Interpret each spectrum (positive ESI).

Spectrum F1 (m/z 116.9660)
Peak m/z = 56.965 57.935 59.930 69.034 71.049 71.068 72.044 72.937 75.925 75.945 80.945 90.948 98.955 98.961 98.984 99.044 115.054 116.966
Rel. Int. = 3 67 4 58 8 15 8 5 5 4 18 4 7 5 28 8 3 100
Reads as inorganic or metal-containing ion. (p = 0.80). Retention 6.2 min.

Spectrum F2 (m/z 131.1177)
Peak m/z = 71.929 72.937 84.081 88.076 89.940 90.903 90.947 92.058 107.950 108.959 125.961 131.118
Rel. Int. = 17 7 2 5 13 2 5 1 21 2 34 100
Ion formula C6H15N2O+; adduct and structure open. Retention 6.2 min.

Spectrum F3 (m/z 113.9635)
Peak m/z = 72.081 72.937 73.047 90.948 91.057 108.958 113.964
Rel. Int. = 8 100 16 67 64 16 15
Probably not a sample metabolite as such: iron adduct ion, FeC2H4NO+. (p = 0.97). Retention 6.2 min.

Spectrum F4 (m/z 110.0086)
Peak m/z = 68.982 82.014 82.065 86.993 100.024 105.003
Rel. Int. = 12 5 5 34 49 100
Probably not a sample metabolite as such: magnesium adduct ion, MgC3H4NO2+. (p = 0.96). Retention 6.2 min.

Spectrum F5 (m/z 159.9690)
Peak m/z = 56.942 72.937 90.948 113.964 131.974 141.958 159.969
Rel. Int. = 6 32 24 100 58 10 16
Reads as inorganic or metal-containing ion. (p = 0.80). Retention 6.2 min.

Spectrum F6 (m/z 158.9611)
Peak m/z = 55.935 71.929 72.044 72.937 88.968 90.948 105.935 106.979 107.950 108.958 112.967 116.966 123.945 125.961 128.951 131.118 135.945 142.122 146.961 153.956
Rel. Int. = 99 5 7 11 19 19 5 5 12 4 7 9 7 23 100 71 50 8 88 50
Reads as inorganic or metal-containing ion. (p = 0.80). Retention 6.2 min.

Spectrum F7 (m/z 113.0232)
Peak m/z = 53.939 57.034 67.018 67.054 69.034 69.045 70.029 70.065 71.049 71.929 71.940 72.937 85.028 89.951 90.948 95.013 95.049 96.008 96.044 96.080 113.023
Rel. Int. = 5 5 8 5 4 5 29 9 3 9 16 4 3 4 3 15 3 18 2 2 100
Neutral losses: H2O to 95.013, CO to 85.028, CO2 to 69.034, CH2O2 to 67.018. By mass alone: 95.013 C5H3O2+, 85.028 C4H5O2+, 69.034 C4H5O+, 67.018 C4H3O+, 57.034 C3H5O+. Retention 6.2 min.

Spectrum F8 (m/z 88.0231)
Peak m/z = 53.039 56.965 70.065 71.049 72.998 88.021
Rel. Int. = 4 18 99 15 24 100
No confident match or formula. Retention 6.2 min.

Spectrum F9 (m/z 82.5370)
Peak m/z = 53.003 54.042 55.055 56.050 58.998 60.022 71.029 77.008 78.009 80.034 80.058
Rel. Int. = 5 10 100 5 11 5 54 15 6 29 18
Unknown. Retention 6.2 min.

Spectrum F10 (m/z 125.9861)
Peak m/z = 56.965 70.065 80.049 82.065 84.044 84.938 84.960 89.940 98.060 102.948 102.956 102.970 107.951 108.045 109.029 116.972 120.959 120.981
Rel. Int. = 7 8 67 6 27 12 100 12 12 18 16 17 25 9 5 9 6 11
Reads as inorganic or metal-containing ion. (p = 0.80). Retention 6.2 min.

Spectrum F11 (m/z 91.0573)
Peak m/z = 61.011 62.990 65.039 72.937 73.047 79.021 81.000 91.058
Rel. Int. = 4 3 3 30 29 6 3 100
Neutral losses: H2O to 73.047. Retention 6.2 min.

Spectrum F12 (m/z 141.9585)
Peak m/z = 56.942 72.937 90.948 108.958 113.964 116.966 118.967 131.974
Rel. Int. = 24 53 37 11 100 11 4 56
Reads as inorganic or metal-containing ion. (p = 0.80). Retention 6.3 min.

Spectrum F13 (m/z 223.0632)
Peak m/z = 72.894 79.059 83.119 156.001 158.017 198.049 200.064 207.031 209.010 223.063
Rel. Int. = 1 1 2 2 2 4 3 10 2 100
Reads as siloxane background ion. (p = 0.95). Retention 6.3 min.

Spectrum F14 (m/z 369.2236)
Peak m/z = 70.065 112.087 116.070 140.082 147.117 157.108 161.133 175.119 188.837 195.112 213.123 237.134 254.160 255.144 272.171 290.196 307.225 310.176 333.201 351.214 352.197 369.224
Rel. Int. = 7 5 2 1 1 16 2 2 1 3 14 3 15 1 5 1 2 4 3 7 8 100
[M+H]+ of C16H28N6O4; probably H-arg-pro-pro-oh sulfate salt, NC(N)=NCCCC(N)C(=O)N1CCCC1C(=O)N1CCCC1C(=O)O or a near isomer. (p = 0.77). Retention 6.3 min.
Chance of each structure for C16H28N6O4 [M+H]+: H-arg-pro-pro-oh sulfate salt, NC(N)=NCCCC(N)C(=O)N1CCCC1C(=O)N1CCCC1C(=O)O 77% | something else 23%
Peaks: m/z 70.065 C4H8N+ | m/z 112.087 C5H10N3+ | m/z 116.070 C5H10NO2+ | m/z 140.082 C6H10N3O+ | m/z 147.117 C11H15+ | m/z 157.108 C6H13N4O+ | m/z 161.133 C12H17+ | m/z 175.119 C6H15N4O2+ (loss of C10H14N2O2) | m/z 195.112 C10H15N2O2+ (loss of C6H14N4O2) | m/z 213.123 C10H17N2O3+ (loss of C6H12N4O) | m/z 237.134 C11H17N4O2+ (loss of C5H12N2O2) | m/z 254.160 C11H20N5O2+ (loss of C5H9NO2) | m/z 255.144 C11H19N4O3+ (loss of C5H10N2O) | m/z 272.171 C11H22N5O3+ (loss of C5H7NO) | m/z 310.176 C15H24N3O4+ (loss of CH5N3) | m/z 351.214 C16H27N6O3+ (loss of H2O) | m/z 352.197 C16H26N5O4+ (loss of NH3) | m/z 369.224 C16H29N6O4+ precursor

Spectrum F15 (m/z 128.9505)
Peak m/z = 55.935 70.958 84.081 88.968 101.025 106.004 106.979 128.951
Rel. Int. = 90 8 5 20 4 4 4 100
Reads as inorganic or metal-containing ion. (p = 0.80). Retention 6.3 min.

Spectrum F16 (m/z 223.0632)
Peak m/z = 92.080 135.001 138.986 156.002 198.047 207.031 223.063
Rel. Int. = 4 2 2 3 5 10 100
Reads as siloxane background ion. (p = 0.95). Retention 6.4 min.

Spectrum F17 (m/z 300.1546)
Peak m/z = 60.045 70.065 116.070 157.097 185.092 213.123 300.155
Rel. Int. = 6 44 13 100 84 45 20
[M+H]+ of C13H21N3O5; probably Ser-Pro-Pro, NC(CO)C(=O)N1CCCC1C(=O)N1CCCC1C(=O)O or a near isomer. (p = 0.76). Retention 6.4 min.
Chance of each structure for C13H21N3O5 [M+H]+: Ser-Pro-Pro, NC(CO)C(=O)N1CCCC1C(=O)N1CCCC1C(=O)O 76% | something else 24%
Peaks: m/z 60.045 C2H6NO+ | m/z 70.065 C4H8N+ | m/z 116.070 C5H10NO2+ (loss of C8H12N2O3) | m/z 157.097 C7H13N2O2+ (loss of C6H9NO3) | m/z 185.092 C8H13N2O3+ (loss of C5H9NO2) | m/z 213.123 C10H17N2O3+ (loss of C3H5NO2) | m/z 300.155 C13H22N3O5+ precursor

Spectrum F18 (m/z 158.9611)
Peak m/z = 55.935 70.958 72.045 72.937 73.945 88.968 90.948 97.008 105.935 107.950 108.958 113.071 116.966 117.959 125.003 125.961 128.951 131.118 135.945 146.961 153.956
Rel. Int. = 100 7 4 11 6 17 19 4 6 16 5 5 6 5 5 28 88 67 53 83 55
Reads as inorganic or metal-containing ion. (p = 0.80). Retention 6.4 min.

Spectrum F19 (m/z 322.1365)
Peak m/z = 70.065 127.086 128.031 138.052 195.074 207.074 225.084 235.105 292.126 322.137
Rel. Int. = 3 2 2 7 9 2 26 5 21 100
[M+Na]+ of C13H21N3O5; probably Ser-Pro-Pro, NC(CO)C(=O)N1CCCC1C(=O)N1CCCC1C(=O)O or a near isomer. (p = 0.71). Retention 6.5 min.
Chance of each structure for C13H21N3O5 [M+Na]+: Ser-Pro-Pro, NC(CO)C(=O)N1CCCC1C(=O)N1CCCC1C(=O)O 71% | something else 29%
Peaks: m/z 70.065 C4H8N+ | m/z 127.086 C6H11N2O+ (loss of C7H10NNaO4) | m/z 128.031 C3H7NNaO3+ (loss of C10H14N2O2) | m/z 138.052 C5H9NNaO2+ (loss of C8H12N2O3) | m/z 195.074 C7H12N2NaO3+ (loss of C6H9NO2) | m/z 207.074 C8H12N2NaO3+ (loss of C5H9NO2) | m/z 225.084 C8H14N2NaO4+ (loss of C5H7NO) | m/z 235.105 C10H16N2NaO3+ (loss of C3H5NO2) | m/z 292.126 C12H19N3NaO4+ (loss of CH2O) | m/z 322.137 C13H21N3NaO5+ precursor

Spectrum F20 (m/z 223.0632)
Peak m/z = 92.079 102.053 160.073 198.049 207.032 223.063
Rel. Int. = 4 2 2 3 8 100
Reads as siloxane background ion. This scan alone may not settle the call. (p = 0.93). Retention 6.5 min.

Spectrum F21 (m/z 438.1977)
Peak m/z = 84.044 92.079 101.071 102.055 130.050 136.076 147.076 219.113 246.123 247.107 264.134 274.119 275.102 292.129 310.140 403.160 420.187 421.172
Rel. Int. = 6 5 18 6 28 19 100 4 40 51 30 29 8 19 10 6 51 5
[M+H]+ of C19H27N5O7; probably Gln-Tyr-Gln, NC(=O)CCC(N)C(=O)NC(Cc1ccc(O)cc1)C(=O)NC(CCC(N)=O)C(=O)O or a near isomer. Likely class: Polypeptides. (p = 0.79). Retention 6.5 min.
Chance of each structure for C19H27N5O7 [M+H]+: Gln-Tyr-Gln, NC(=O)CCC(N)C(=O)NC(Cc1ccc(O)cc1)C(=O)NC(CCC(N)=O)C(=O)O 79% | something else 21%
Peaks: m/z 84.044 C4H6NO+ | m/z 101.071 C4H9N2O+ | m/z 102.055 C4H8NO2+ | m/z 130.050 C5H8NO3+ | m/z 136.076 C8H10NO+ | m/z 147.076 C5H11N2O3+ | m/z 219.113 C12H15N2O2+ | m/z 246.123 C13H16N3O2+ (loss of C6H12N2O5) | m/z 247.107 C13H15N2O3+ (loss of C6H13N3O4) | m/z 264.134 C13H18N3O3+ (loss of C6H10N2O4) | m/z 274.119 C14H16N3O3+ (loss of C5H12N2O4) | m/z 275.102 C14H15N2O4+ (loss of C5H13N3O3) | m/z 292.129 C14H18N3O4+ (loss of C5H10N2O3) | m/z 310.140 C14H20N3O5+ (loss of C5H8N2O2) | m/z 403.160 C19H23N4O6+ (loss of H2O + NH3) | m/z 420.187 C19H26N5O6+ (loss of H2O) | m/z 421.172 C19H25N4O7+ (loss of NH3)

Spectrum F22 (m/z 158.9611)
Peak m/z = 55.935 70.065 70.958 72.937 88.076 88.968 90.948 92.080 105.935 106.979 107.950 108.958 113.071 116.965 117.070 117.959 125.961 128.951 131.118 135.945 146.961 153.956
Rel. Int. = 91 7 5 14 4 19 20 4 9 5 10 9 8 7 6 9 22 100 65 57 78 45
Reads as inorganic or metal-containing ion. (p = 0.80). Retention 6.6 min.

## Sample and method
Sample origin: Homo sapiens
Preparation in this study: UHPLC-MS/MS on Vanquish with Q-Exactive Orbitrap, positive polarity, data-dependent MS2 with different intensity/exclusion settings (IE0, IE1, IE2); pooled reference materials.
Sample: material: saliva; method: LC-MS/MS positive, data-dependent MS2 setting IE0
Title: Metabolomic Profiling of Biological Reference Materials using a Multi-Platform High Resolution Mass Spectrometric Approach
